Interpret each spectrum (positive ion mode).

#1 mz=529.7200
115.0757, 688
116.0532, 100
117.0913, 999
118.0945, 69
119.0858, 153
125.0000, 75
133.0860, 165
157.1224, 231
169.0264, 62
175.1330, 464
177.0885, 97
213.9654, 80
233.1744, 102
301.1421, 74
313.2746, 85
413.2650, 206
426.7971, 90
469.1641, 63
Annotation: By mass alone: 119.0858 C9H11+, 117.0913 C6H13O2+, 115.0757 C6H11O2+. Elutes at 37.2 min.

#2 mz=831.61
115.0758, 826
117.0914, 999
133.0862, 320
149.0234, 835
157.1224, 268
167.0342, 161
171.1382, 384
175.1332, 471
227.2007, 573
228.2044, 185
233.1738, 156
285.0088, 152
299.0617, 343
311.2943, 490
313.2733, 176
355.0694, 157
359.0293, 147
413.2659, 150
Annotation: By mass alone: 117.0914 C6H13O2+, 115.0758 C6H11O2+. Elutes at 37.2 min.

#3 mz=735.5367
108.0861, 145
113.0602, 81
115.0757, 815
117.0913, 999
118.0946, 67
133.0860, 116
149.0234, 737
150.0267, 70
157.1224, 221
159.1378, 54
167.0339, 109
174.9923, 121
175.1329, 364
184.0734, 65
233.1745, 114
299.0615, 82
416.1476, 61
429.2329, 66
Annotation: By mass alone: 117.0913 C6H13O2+, 115.0757 C6H11O2+, 113.0602 C6H9O2+. Elutes at 37.3 min.

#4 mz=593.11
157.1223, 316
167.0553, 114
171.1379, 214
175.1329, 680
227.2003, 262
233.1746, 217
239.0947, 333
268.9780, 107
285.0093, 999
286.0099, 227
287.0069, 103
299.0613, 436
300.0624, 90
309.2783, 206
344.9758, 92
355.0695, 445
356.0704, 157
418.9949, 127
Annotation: Likely siloxane background ion. Confidence 0.95. Elutes at 37.3 min.

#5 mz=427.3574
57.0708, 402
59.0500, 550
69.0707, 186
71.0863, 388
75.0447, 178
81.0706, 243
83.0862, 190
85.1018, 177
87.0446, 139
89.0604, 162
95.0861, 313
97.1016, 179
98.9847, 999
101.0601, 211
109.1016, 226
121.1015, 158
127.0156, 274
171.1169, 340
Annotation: By mass alone: 121.1015 C9H13+, 109.1016 C8H13+, 101.0601 C5H9O2+, 97.1016 C7H13+, 95.0861 C7H11+, 89.0604 C4H9O2+, 87.0446 C4H7O2+, 85.1018 C6H13+, 83.0862 C6H11+, 81.0706 C6H9+, 75.0447 C3H7O2+, 71.0863 C5H11+, 69.0707 C5H9+, 59.0500 C3H7O+. Possible markers: 89.0604 (polyethylene glycol unit). Elutes at 37.2 min.

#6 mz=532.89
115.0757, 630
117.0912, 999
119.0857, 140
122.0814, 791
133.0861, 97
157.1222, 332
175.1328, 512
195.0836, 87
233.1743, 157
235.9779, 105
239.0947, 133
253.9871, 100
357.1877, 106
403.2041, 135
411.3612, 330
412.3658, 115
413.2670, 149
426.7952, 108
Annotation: By mass alone: 122.0814 C4H12NO3+, 119.0857 C9H11+, 117.0912 C6H13O2+, 115.0757 C6H11O2+. Elutes at 37.3 min.

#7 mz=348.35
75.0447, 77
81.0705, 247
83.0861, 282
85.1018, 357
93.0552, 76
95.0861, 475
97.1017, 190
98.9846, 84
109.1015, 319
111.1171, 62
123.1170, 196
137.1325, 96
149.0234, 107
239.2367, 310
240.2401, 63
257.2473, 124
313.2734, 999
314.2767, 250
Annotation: By mass alone: 123.1170 C9H15+, 111.1171 C8H15+, 109.1015 C8H13+, 97.1017 C7H13+, 95.0861 C7H11+, 93.0552 C3H9O3+, 85.1018 C6H13+, 83.0861 C6H11+, 81.0705 C6H9+, 75.0447 C3H7O2+. Elutes at 37.3 min.

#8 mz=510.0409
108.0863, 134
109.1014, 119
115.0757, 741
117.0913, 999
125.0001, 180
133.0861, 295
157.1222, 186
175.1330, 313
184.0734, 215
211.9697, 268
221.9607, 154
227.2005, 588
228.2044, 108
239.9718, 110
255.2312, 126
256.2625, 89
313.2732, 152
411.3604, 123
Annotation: By mass alone: 117.0913 C6H13O2+, 115.0757 C6H11O2+, 109.1014 C8H13+. Elutes at 37.2 min.

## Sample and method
Source: Theonella swinhoei
Instrument: Q Exactive
Sample: strain: yellow chemotype; material: whole sponge
Data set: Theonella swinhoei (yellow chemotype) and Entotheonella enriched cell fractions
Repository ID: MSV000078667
